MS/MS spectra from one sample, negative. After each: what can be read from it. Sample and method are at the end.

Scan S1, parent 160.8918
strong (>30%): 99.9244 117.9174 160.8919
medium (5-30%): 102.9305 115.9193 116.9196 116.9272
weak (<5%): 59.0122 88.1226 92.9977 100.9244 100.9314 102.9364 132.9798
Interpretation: Likely inorganic or metal-containing ion. The spectrum may be mixed. Observed at 28.0 min. Collision energy 21.5.

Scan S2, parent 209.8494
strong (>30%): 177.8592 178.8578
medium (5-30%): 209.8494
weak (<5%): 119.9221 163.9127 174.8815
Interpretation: Likely inorganic or metal-containing ion. Observed at 27.9 min. Collision energy 21.5.

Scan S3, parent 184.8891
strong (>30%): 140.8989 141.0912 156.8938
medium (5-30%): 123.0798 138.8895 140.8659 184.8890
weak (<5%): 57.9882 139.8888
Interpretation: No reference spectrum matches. No formula scored well. Neutral losses: CO to 156.8938, CO2 to 140.8989. The spectrum may be mixed. Observed at 27.9 min. Collision energy 21.5.

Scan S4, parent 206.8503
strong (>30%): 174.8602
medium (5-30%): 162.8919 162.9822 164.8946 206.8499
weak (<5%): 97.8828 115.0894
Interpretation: Likely inorganic or metal-containing ion. The spectrum may be mixed. Observed at 27.9 min. Collision energy 21.5.

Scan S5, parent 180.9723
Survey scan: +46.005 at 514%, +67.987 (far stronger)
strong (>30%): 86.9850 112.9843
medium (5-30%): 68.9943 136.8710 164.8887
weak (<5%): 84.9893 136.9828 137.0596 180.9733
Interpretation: Likely inorganic or metal-containing ion. Observed at 27.9 min. Collision energy 21.5.

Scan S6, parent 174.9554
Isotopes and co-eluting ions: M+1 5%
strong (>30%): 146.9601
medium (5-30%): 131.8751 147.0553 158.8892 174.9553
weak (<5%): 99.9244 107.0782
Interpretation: Likely inorganic or metal-containing ion. Observed at 27.9 min. Collision energy 21.5.

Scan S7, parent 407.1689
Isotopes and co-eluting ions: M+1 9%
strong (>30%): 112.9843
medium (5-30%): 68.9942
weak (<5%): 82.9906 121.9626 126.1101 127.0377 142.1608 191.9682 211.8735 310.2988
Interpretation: Ion formula C19H26F3O6-; adduct and structure open. This ion alone may not settle the call. Observed at 27.9 min. Collision energy 21.5.

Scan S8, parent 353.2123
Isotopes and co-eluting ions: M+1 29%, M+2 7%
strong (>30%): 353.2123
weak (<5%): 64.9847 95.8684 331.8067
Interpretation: Tentative composition C23H29O3-. A better scan would help confirm this. Observed at 27.9 min. Collision energy 21.5.

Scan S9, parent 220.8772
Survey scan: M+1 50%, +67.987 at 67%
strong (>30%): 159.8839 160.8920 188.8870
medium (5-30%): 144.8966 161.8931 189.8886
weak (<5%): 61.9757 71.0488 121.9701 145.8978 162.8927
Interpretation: Likely inorganic or metal-containing ion. Observed at 27.9 min. Collision energy 21.5.

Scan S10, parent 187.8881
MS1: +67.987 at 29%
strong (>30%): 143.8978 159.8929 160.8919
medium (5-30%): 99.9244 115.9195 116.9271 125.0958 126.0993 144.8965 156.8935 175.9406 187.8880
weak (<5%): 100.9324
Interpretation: Likely inorganic or metal-containing ion. Observed at 28.0 min. Collision energy 21.5.

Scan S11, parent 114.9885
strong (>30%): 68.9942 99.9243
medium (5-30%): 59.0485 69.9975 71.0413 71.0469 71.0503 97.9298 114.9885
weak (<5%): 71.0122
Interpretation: Likely inorganic or metal-containing ion. A better scan would help confirm this. The spectrum may be mixed. Observed at 27.9 min. Collision energy 21.5.

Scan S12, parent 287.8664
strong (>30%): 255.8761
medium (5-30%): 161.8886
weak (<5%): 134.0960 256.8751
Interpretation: Likely inorganic or metal-containing ion. A better scan would help confirm this. Observed at 27.9 min. Collision energy 21.5.

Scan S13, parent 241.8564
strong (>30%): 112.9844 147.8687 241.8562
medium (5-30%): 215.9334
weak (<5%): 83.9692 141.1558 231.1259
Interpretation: Likely inorganic or metal-containing ion. A better scan would help confirm this. Observed at 28.0 min. Collision energy 21.5.

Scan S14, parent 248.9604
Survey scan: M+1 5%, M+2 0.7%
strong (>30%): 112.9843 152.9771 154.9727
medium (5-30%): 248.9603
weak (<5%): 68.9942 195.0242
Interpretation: Likely inorganic or metal-containing ion. Observed at 27.9 min. Collision energy 21.5.

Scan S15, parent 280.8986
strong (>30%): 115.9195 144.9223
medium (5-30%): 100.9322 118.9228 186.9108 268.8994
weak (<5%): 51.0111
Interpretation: Likely inorganic or metal-containing ion. Observed at 27.9 min. Collision energy 21.5.

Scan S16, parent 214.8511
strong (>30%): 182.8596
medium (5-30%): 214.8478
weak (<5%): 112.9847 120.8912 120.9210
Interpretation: Likely inorganic or metal-containing ion. A better scan would help confirm this. The spectrum may be mixed. Observed at 27.9 min. Collision energy 21.5.

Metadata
Species: Solanum lycopersicum
MS platform: Thermo Q Exactive Plus Orbitrap
This injection: extract: isopropanol/chloroform/methanol lipid extraction; material: roots; method: C30 reversed phase, negative mode; treatment: control (no waterlogging); strain: Moneymaker; chromatography: Reversed phase; Thermo Accucore C30 (150 x 2.1mm,2.6um)
Dataset: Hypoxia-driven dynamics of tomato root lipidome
